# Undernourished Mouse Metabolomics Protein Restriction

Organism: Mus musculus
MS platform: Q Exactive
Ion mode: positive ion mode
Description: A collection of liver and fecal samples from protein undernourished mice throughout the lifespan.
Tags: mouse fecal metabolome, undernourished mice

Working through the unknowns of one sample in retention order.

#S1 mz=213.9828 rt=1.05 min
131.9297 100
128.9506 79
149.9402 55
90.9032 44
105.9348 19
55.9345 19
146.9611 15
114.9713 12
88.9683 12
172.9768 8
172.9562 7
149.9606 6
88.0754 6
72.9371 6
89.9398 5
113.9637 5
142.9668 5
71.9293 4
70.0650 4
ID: Likely inorganic or metal-containing ion. Confidence 0.80.

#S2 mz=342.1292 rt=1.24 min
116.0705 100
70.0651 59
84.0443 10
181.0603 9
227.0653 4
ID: Likely formula C14H19N3O7 ([M+H]+, ion C14H20N3O7+). Confidence 0.90.
Peak formulas, by exact mass: 70.0651 C4H8N+ | 84.0443 C4H6NO+ | 116.0705 C5H10NO2+ | 181.0603 C8H9N2O3+ | 227.0653 C9H11N2O5+
Candidates, with the chance of each: O=C(O)CC(NC(=O)C1CCC(=O)N1)C(=O)N1CCCC1C(=O)O as [M+H]+ (in silico) (0.21) | Glu-Asp-Pro, NC(CCC(=O)O)C(=O)NC(CC(=O)O)C(=O)N1CCCC1C(=O)O as [M+H-H2O]+ (0.03) | not listed (0.76)

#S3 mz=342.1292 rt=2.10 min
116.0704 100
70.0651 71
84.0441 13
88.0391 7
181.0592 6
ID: Likely formula C14H19N3O7 ([M+H]+, ion C14H20N3O7+). Confidence 0.89.
Peak formulas, by exact mass: 70.0651 C4H8N+ | 84.0441 C4H6NO+ | 88.0391 C3H6NO2+ | 116.0704 C5H10NO2+
Candidates, with the chance of each: O=C(O)CC(NC(=O)C1CCC(=O)N1)C(=O)N1CCCC1C(=O)O as [M+H]+ (in silico) (0.21) | Glu-Asp-Pro, NC(CCC(=O)O)C(=O)NC(CC(=O)O)C(=O)N1CCCC1C(=O)O as [M+H-H2O]+ (0.03) | not listed (0.76)

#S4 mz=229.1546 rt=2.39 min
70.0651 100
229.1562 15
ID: Likely formula C11H20N2O3 ([M+H]+, ion C11H21N2O3+). Confidence 0.88.
Peak formulas, by exact mass: 70.0651 C4H8N+ | 229.1562 C11H21N2O3+ precursor

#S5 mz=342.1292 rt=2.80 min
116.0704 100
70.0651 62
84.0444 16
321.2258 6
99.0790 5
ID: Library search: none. Formula candidates: C14H20N3O7+ (91% of fragment height). The first would be C14H19N3O7 as [M+H]+. If C14H20N3O7+: fragment formulas: 116.0704 C5H10NO2+, 84.0444 C4H6NO+, 70.0651 C4H8N+.

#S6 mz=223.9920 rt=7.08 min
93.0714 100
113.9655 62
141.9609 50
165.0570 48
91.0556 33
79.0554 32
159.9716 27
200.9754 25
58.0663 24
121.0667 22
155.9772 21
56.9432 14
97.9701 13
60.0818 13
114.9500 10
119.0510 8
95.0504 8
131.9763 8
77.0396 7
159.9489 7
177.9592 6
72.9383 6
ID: Likely inorganic or metal-containing ion. Confidence 0.80.

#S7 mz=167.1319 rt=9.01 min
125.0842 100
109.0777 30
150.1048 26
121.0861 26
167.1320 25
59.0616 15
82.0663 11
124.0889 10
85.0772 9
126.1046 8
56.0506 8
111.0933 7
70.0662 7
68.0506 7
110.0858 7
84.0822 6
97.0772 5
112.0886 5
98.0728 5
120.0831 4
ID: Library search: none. No confident formula. Precursor loses NH3 to 150.1048, C3H6 to 125.0842.

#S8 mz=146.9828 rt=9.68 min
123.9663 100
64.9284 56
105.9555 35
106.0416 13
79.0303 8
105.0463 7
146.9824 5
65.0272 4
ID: Likely inorganic or metal-containing ion. Confidence 0.80.

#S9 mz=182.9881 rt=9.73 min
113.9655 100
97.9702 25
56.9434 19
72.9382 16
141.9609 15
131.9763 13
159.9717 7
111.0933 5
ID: Likely inorganic or metal-containing ion. Confidence 0.80.

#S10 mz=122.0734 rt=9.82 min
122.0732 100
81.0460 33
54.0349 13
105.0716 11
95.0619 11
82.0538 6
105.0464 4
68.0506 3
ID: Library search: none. No confident formula. Precursor loses NH3 to 105.0464, HCN to 95.0619.

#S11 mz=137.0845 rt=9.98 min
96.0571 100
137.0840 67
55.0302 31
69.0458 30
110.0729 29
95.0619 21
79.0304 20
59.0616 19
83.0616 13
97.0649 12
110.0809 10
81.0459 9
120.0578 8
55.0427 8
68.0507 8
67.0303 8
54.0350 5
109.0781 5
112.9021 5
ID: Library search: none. No confident formula. Precursor loses HCN to 110.0729. By mass alone: 97.0649 C6H9O+.
